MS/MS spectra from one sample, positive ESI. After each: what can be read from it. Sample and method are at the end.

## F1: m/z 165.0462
[51.023, 8](C4H3+) [75.023, 40] [89.039, 18](C7H5+ loss of C3H5Cl) [91.055, 7](C7H7+ loss of C3H3Cl) [99.000, 9](C5H4Cl+ loss of C5H6) [101.039, 12](C8H5+ loss of C2H5Cl) [102.047, 87](C8H6+•) [115.054, 45](C9H7+ loss of CH3Cl) [119.050, 14] [125.016, 73](C7H6Cl+ loss of C3H4) [127.055, 7] [128.062, 100] [129.045, 15] [129.070, 60](C10H9+ loss of HCl) [130.078, 46](C10H10+•) [145.066, 6] [155.061, 9] [165.047, 50](precursor)
Call: Ion formula C10H10Cl+; adduct and structure open. (p = 0.95) The spectrum may be mixed. tR 2.0 min. Collision energy 53.
Candidates for C10H11ClO [M+H-H2O]+, with the chance of each: 0.15 1-(4-chlorophenyl)cyclobutan-1-ol, OC1(c2ccc(Cl)cc2)CCC1; 0.05 1-(2-chlorophenyl)cyclobutan-1-ol, OC1(c2ccccc2Cl)CCC1; 0.80 something else

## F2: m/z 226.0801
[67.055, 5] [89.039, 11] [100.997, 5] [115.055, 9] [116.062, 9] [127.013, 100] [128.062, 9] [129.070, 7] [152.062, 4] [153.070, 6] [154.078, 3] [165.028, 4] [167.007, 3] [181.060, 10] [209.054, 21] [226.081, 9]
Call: Ion formula C12H15ClNO+; adduct and structure open. What was isolated is the M+2 isotope of that ion. tR 2.0 min. Collision energy 53.

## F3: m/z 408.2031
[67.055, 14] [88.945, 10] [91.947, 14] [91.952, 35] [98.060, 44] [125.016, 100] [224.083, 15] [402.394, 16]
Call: No annotation. tR 2.0 min. Collision energy 53.

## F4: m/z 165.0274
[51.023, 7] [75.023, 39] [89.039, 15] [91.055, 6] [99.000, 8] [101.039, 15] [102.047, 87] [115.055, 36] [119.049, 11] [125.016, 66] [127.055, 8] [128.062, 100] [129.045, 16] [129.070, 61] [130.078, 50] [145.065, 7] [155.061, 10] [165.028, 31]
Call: Ion C10H8Cl+, likely [M+H]+ of C10H7Cl; structure open. What was isolated is the M+2 isotope of that ion. (p = 0.74) The spectrum may be mixed. tR 2.1 min. Collision energy 53.

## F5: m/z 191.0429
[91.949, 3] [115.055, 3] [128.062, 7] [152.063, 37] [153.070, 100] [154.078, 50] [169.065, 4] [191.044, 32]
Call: Ion formula C12H10Cl+; adduct and structure open. What was isolated is the M+2 isotope of that ion. (p = 0.96). tR 2.1 min. Collision energy 53.

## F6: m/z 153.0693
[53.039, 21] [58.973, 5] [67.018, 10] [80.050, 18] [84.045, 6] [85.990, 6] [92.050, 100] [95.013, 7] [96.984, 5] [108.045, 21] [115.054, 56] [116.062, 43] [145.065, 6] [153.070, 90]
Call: Ion formula probably C12H9+. The spectrum may be mixed. tR 2.1 min. Collision energy 53.

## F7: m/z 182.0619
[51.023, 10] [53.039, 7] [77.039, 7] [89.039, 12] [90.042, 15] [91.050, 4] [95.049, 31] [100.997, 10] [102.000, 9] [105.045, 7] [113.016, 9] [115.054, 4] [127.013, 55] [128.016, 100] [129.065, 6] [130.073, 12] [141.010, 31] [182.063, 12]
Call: No confident match or formula. tR 2.1 min. Collision energy 53.

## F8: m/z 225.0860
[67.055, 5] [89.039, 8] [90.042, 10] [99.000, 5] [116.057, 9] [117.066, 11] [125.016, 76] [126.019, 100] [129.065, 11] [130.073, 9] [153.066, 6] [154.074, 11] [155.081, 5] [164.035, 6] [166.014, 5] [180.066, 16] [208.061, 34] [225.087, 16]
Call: Ion formula C12H15ClNO+; adduct and structure open. What was isolated is the M+1 isotope of that ion. tR 2.1 min. Collision energy 53.

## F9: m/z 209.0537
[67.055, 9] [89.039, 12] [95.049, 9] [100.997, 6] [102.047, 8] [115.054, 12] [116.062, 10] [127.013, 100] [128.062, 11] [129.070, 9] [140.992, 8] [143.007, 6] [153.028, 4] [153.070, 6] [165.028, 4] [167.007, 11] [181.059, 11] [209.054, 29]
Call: Ion formula C12H12ClO+; adduct and structure open. What was isolated is the M+2 isotope of that ion. tR 2.1 min. Collision energy 53.

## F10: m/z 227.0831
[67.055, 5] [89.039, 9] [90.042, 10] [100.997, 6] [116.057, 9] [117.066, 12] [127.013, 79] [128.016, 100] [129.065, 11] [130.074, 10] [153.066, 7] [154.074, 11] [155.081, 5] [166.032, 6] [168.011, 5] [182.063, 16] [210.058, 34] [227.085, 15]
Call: Likely iron adduct ion: FeC9H19N2O+. This scan alone may not settle the call. (p = 0.81). tR 2.2 min. Collision energy 53.

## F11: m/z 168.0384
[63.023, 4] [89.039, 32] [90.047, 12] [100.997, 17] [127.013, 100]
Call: Ion formula C9H9ClN+; adduct and structure open. What was isolated is the M+2 isotope of that ion. tR 2.2 min. Collision energy 53.

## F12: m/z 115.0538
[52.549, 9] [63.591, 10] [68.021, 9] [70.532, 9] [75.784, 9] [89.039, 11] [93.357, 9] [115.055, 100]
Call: Ion formula C9H7+; adduct and structure open. This scan alone may not settle the call. tR 2.2 min. Collision energy 53.

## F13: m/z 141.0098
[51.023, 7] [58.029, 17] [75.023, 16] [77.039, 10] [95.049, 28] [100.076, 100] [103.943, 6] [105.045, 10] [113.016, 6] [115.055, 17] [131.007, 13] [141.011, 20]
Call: Ion formula probably C7H6ClO+. The call may need more than this one scan. Much of the strong signal is not assigned to this ion. tR 2.2 min. Collision energy 53.

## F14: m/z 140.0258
[63.023, 10](C5H3+ loss of C2H4ClN) [72.984, 49](C3H2Cl+ loss of C4H5N) [99.000, 100](C5H4Cl+ loss of C2H3N) [128.108, 6]
Call: Ion formula probably C7H7ClN+. (p = 0.64). tR 2.2 min. Collision energy 53.

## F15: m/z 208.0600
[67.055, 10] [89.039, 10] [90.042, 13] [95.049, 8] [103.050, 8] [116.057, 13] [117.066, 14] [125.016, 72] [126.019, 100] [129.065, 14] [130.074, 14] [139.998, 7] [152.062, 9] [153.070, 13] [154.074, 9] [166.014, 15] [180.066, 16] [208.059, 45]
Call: Ion formula C12H12ClO+; adduct and structure open. What was isolated is the M+1 isotope of that ion. tR 2.2 min. Collision energy 53.

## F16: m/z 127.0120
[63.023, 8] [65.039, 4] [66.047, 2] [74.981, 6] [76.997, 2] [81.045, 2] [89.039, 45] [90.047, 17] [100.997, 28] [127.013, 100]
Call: Ion formula C7H6Cl+; adduct and structure open. What was isolated is the M+2 isotope of that ion. (p = 0.93). tR 2.2 min. Collision energy 53.

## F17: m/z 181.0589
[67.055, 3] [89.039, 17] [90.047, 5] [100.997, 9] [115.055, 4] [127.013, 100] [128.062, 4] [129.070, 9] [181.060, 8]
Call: Ion formula C11H12Cl+; adduct and structure open. What was isolated is the M+2 isotope of that ion. tR 2.2 min. Collision energy 53.

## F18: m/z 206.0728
[67.055, 11](C5H7+) [80.050, 6](C5H6N+) [115.055, 9](C9H7+ loss of C3H6ClN) [125.016, 20](C7H6Cl+ loss of C5H7N) [128.062, 11](C10H8+•) [130.040, 8] [138.011, 16](C7H5ClN+ loss of C5H8) [140.026, 9](C7H7ClN+ loss of C5H6) [143.073, 40](C10H9N+•) [152.062, 55] [153.070, 85] [154.078, 39](C12H10+•) [169.066, 7] [170.097, 6](C12H12N+ loss of HCl) [171.105, 7] [178.042, 8](C10H9ClN+ loss of C2H4) [189.047, 14](C12H10Cl+ loss of NH3) [206.074, 100](precursor)
Call: Ion formula C12H13ClN+; adduct and structure open. Class: Benzene and substituted derivatives. This ion alone may not settle the call. (p = 0.98). tR 2.2 min. Collision energy 53.

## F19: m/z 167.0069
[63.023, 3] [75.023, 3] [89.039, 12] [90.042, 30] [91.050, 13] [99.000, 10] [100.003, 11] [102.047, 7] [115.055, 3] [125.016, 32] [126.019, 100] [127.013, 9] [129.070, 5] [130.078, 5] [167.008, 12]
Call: Unknown. The spectrum may be mixed. tR 2.2 min. Collision energy 53.

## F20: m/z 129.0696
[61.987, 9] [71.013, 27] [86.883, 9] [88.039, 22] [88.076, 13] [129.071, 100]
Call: Ion formula probably C10H9+. tR 2.2 min. Collision energy 53.

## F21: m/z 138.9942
[50.943, 8] [75.023, 100] [87.000, 12] [110.912, 10] [111.000, 14](C6H4Cl+ loss of CO) [129.010, 37] [137.124, 10] [138.995, 96](precursor)
Call: Ion formula probably C7H4ClO+. (p = 0.87). tR 2.2 min. Collision energy 53.

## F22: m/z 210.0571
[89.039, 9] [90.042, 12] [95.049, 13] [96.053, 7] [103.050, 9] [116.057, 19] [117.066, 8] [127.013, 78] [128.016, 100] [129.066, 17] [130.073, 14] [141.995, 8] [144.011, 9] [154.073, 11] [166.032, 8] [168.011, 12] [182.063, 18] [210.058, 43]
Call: Likely iron adduct ion: FeC9H16NO+. This scan alone may not settle the call. (p = 0.90). tR 2.3 min. Collision energy 53.

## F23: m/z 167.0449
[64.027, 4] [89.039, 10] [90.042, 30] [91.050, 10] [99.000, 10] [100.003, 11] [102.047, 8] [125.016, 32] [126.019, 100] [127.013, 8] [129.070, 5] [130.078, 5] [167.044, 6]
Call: Ion formula C9H9ClN+; adduct and structure open. What was isolated is the M+1 isotope of that ion. tR 2.3 min. Collision energy 53.

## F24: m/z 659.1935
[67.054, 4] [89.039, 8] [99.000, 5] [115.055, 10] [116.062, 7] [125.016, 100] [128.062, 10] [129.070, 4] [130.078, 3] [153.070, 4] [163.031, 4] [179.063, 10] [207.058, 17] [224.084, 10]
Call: Tentative formulas, best first: C25H40O18P+, score 0.60; C26H40ClO17+, score 0.15. Top candidate: [M+H]+ of C25H39O18P. Assuming C25H40O18P+: peaks explained: 129.070 C10H9+, 115.055 C9H7+, 89.039 C7H5+. tR 2.3 min. Collision energy 53.

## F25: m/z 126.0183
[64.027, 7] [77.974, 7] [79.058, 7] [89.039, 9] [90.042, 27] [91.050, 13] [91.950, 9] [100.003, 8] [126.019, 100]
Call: Ion formula C7H6Cl+; adduct and structure open. What was isolated is the M+1 isotope of that ion. tR 2.3 min. Collision energy 53.

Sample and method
Species: Rattus norvegicus
MS platform: Thermo Q Exactive Orbitrap
Dose: 15 mg/kg/day
Treatment: fluoxetine
Material: serum
Time: 3 weeks treatment
Health: control (group housed)
Sample metadata: group: Control
Project: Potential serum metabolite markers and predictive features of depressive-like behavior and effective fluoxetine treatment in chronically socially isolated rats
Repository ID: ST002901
